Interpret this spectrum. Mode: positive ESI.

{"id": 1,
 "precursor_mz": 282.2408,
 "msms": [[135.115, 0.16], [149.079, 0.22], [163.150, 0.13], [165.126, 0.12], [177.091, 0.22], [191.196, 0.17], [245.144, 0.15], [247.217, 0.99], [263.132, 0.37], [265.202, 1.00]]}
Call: Tentative composition C17H32NO2+. This scan alone may not settle the call. Some main peaks are unassigned, so the spectrum may be mixed. RT = 150 s

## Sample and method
Sample origin: Fungi
MS platform: amaZon X
Preparation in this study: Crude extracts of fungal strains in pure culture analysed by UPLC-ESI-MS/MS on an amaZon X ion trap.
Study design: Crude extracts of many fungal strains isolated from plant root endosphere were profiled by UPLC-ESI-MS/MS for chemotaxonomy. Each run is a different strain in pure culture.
Method: UPLC-ESI-MS/MS, amaZon X
Setting: root endosphere isolate
Material: crude extract of pure fungal culture
Study: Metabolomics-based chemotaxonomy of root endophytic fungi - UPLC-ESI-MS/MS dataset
Keywords: Endophytes, Fungi
